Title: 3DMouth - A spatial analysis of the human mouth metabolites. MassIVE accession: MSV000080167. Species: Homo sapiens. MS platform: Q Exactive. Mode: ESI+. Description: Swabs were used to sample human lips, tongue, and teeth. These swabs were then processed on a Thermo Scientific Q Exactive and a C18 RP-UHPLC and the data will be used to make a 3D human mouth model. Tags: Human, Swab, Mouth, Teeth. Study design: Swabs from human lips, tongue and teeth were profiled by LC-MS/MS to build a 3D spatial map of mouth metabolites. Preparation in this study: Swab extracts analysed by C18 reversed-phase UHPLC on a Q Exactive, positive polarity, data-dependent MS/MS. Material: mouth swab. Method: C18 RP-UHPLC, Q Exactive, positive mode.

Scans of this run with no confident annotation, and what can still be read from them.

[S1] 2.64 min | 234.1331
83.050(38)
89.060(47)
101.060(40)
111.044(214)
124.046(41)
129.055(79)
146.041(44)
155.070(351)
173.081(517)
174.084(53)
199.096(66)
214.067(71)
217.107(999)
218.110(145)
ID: Tentatively Lactone G (AA-DEG), O=C1CCCCC(=O)OCCOCCO1 (C10H16O5, [M+NH4]+).
Annotated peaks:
- 217.107 = C10H17O5+ (loss of NH3)
- 199.096 = C10H15O4+ (loss of H2O + NH3)
- 173.081 = C8H13O4+ (loss of C2H7NO)
- 129.055 = C6H9O3+
- 111.044 = C6H7O2+
- 101.060 = C5H9O2+
- 89.060 = C4H9O2+
Possible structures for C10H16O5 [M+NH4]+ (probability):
- Lactone G (AA-DEG), O=C1CCCCC(=O)OCCOCCO1, p=59%
- not listed, p=41%

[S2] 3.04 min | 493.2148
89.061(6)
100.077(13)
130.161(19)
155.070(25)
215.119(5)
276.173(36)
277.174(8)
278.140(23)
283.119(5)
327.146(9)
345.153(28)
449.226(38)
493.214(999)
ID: Likely formula C22H34N2O9 ([M+Na]+, ion C22H34N2NaO9+). Another ion of the same compound would help confirm this.
Annotated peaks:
- 493.214 = C22H34N2NaO9+ (precursor)
- 449.226 = C21H34N2NaO7+ (loss of CO2)
- 215.119 = C13H15N2O+
- 130.161 = C8H20N+
- 100.077 = C5H10NO+
- 89.061 = C4H9O2+

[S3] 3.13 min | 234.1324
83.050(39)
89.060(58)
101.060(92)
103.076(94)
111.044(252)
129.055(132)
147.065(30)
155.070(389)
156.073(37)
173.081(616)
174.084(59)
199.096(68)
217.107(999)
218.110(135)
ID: Tentatively Lactone G (AA-DEG), O=C1CCCCC(=O)OCCOCCO1 (C10H16O5, [M+NH4]+).
Annotated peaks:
- 217.107 = C10H17O5+ (loss of NH3)
- 199.096 = C10H15O4+ (loss of H2O + NH3)
- 173.081 = C8H13O4+ (loss of C2H7NO)
- 129.055 = C6H9O3+
- 111.044 = C6H7O2+
- 103.076 = C5H11O2+
- 101.060 = C5H9O2+
- 89.060 = C4H9O2+
Possible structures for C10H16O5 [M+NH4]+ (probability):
- Lactone G (AA-DEG), O=C1CCCCC(=O)OCCOCCO1, p=59%
- not listed, p=41%

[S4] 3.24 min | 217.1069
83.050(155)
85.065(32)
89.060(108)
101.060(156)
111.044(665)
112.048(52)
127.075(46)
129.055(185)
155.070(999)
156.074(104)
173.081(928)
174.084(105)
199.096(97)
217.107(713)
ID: [M+H]+ of C10H16O5; a weak lead is Lactone G (AA-DEG), O=C1CCCCC(=O)OCCOCCO1 or something close to it.
Annotated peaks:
- 217.107 = C10H17O5+ (precursor)
- 199.096 = C10H15O4+ (loss of H2O)
- 173.081 = C8H13O4+ (loss of C2H4O)
- 129.055 = C6H9O3+ (loss of C4H8O2)
- 127.075 = C7H11O2+ (loss of C3H6O3)
- 111.044 = C6H7O2+
- 101.060 = C5H9O2+
- 89.060 = C4H9O2+
- 83.050 = C5H7O+
Possible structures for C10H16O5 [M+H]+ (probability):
- Lactone G (AA-DEG), O=C1CCCCC(=O)OCCOCCO1, p=31%
- not listed, p=69%

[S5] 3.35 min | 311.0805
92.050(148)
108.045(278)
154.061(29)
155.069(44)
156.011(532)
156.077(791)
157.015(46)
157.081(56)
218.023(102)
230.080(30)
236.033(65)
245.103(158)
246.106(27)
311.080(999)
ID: [M+H]+ of C12H14N4O4S, probably Sulfadimethoxine, COc1cc(NS(=O)(=O)c2ccc(N)cc2)nc(OC)n1. Likely class: Benzene and substituted derivatives.
Annotated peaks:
- 311.080 = C12H15N4O4S+ (precursor)
- 245.103 = C12H13N4O2+ (loss of H2O2S)
- 156.077 = C6H10N3O2+ from *Nc1cc(OC)nc(OC)n1
- 156.011 = C6H6NO2S+ from *S(=O)(=O)c1ccc(N)cc1
- 108.045 = C6H6NO+
- 92.050 = C6H6N+ from *c1ccc(N)cc1
Possible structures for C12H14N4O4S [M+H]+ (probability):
- Sulfadimethoxine, COc1cc(NS(=O)(=O)c2ccc(N)cc2)nc(OC)n1, p=79%
- sulphamoprine, COc1cc(OC)nc(NS(=O)(=O)c2ccc(N)cc2)n1, p=9%
- Sulfadoxine, COc1ncnc(NS(=O)(=O)c2ccc(N)cc2)c1OC, p=5%
- not listed, p=7%

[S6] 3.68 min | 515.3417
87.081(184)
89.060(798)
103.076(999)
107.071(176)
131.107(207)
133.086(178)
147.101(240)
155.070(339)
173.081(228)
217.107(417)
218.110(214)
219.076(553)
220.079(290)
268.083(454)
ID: Ion formula probably C24H51O11+.
Annotated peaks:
- 217.107 = C10H17O5+
- 173.081 = C8H13O4+
- 147.101 = C7H15O3+
- 131.107 = C7H15O2+
- 107.071 = C4H11O3+
- 103.076 = C5H11O2+
- 89.060 = C4H9O2+
- 87.081 = C5H11O+
Possible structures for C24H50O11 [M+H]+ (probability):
- COCCOCCOCCOCCOCCOCCOCCOCCOCCOCCOC(C)C, p=41%
- not listed, p=59%

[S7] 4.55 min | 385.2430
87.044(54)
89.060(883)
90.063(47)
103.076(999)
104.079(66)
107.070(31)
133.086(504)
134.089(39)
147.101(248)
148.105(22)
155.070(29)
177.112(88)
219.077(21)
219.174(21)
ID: Tentatively COCCOCCOCCOCCOCCOCCOCCOCCO (C17H36O9, [M+H]+).
Annotated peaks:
- 177.112 = C8H17O4+
- 147.101 = C7H15O3+
- 103.076 = C5H11O2+
- 89.060 = C4H9O2+
- 87.044 = C4H7O2+
Possible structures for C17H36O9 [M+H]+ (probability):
- COCCOCCOCCOCCOCCOCCOCCOCCO, p=53%
- not listed, p=47%

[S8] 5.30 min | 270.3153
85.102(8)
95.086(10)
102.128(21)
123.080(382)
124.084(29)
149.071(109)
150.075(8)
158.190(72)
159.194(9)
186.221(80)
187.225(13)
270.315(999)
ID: The ion is C18H40N+.

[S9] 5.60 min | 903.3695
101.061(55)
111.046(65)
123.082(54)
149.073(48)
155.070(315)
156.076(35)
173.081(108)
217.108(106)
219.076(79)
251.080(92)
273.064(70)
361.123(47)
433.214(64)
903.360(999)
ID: Likely formula C40H64O20 ([M+K]+, ion C40H64KO20+). Another ion of the same compound would help confirm this.
Annotated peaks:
- 903.360 = C40H64KO20+ (precursor)
- 273.064 = C11H13O8+
- 219.076 = C11H16KO2+
- 217.108 = C10H17O5+
- 173.081 = C8H13O4+
- 149.073 = C8H14K+
- 123.082 = C8H11O+
- 111.046 = C6H7O2+
- 101.061 = C5H9O2+

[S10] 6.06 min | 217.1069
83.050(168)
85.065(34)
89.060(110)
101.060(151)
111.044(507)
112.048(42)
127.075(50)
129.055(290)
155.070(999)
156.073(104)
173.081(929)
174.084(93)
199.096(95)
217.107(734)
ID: Tentatively Lactone G (AA-DEG), O=C1CCCCC(=O)OCCOCCO1 (C10H16O5, [M+H]+).
Annotated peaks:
- 217.107 = C10H17O5+ (precursor)
- 199.096 = C10H15O4+ (loss of H2O)
- 173.081 = C8H13O4+ (loss of C2H4O)
- 129.055 = C6H9O3+ (loss of C4H8O2)
- 127.075 = C7H11O2+ (loss of C3H6O3)
- 111.044 = C6H7O2+
- 101.060 = C5H9O2+
- 89.060 = C4H9O2+
- 83.050 = C5H7O+
Possible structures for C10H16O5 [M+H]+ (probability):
- Lactone G (AA-DEG), O=C1CCCCC(=O)OCCOCCO1, p=63%
- not listed, p=37%

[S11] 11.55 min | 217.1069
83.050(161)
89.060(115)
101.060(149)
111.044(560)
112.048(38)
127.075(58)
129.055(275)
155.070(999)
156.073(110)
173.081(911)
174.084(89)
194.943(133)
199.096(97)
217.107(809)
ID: Tentatively Lactone G (AA-DEG), O=C1CCCCC(=O)OCCOCCO1 (C10H16O5, [M+H]+).
Annotated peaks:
- 217.107 = C10H17O5+ (precursor)
- 199.096 = C10H15O4+ (loss of H2O)
- 173.081 = C8H13O4+ (loss of C2H4O)
- 129.055 = C6H9O3+ (loss of C4H8O2)
- 127.075 = C7H11O2+ (loss of C3H6O3)
- 111.044 = C6H7O2+
- 101.060 = C5H9O2+
- 89.060 = C4H9O2+
- 83.050 = C5H7O+
Possible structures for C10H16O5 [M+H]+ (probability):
- Lactone G (AA-DEG), O=C1CCCCC(=O)OCCOCCO1, p=63%
- not listed, p=37%
